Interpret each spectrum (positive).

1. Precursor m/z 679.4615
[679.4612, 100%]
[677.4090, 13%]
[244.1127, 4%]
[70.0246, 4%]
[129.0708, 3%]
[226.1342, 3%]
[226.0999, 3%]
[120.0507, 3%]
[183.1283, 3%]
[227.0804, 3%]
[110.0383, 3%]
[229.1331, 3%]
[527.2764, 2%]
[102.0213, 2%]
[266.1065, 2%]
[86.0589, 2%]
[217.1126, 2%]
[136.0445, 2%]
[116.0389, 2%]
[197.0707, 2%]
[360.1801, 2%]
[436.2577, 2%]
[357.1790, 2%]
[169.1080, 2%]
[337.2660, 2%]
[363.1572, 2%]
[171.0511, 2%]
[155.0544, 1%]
By mass alone: 169.1080 C7H13N4O+. Elutes at 280 s.

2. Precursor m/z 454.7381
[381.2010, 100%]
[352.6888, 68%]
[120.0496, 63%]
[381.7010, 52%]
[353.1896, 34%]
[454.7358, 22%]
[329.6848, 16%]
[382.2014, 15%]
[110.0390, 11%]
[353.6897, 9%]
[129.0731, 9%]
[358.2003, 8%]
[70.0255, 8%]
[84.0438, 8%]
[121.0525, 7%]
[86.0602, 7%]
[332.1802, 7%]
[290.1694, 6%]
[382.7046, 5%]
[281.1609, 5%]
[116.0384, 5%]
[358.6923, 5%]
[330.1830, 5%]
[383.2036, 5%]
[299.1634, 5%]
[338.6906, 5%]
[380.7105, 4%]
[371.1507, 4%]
By mass alone: 86.0602 C4H8NO+, 84.0438 C4H6NO+. Elutes at 286 s.

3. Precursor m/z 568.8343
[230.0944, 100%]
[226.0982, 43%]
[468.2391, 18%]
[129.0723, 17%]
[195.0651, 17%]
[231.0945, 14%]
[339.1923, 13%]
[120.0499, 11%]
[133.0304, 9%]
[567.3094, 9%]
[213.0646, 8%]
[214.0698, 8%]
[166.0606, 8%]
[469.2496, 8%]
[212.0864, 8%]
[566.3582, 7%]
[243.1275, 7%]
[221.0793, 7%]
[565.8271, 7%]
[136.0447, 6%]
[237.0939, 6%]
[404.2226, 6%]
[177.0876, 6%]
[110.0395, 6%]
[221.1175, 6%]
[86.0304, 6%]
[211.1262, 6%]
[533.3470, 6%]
No confident match or formula. Elutes at 308 s.

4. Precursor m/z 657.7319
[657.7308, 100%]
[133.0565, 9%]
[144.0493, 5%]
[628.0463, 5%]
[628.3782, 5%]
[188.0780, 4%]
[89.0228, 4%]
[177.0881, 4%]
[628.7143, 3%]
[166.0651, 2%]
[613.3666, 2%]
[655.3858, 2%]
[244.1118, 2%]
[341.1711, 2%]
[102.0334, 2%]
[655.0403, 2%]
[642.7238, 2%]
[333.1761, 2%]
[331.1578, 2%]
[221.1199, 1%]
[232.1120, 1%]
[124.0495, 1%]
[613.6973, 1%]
By mass alone: 102.0334 C7H4N+, 89.0228 C3H5O3+. Elutes at 312 s.

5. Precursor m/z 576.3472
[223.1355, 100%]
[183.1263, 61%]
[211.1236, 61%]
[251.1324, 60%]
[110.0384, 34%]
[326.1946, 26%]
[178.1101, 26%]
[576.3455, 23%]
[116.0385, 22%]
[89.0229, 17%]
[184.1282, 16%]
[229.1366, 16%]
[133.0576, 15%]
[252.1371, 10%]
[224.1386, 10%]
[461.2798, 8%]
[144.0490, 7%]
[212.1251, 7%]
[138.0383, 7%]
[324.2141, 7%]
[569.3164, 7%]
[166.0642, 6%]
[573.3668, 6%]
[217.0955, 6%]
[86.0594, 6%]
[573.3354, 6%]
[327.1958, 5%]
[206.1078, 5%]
By mass alone: 89.0229 C3H5O3+, 86.0594 C4H8NO+. Elutes at 318 s.

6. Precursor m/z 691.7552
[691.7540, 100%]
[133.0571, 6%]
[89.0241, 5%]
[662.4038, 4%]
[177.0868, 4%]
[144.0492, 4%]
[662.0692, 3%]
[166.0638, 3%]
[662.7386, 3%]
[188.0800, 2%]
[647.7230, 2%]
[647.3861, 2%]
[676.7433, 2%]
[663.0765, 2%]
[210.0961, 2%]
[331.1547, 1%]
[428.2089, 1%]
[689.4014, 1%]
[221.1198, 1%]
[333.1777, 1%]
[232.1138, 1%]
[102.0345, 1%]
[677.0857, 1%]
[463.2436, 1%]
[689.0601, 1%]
By mass alone: 102.0345 C7H4N+, 89.0241 C3H5O3+. Elutes at 322 s.

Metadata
Species: Paenibacillus
Instrument: impact HD
Treatment: coffee extract
Material: bacterial culture extract
Medium: BHI
Time: 48 h
Project: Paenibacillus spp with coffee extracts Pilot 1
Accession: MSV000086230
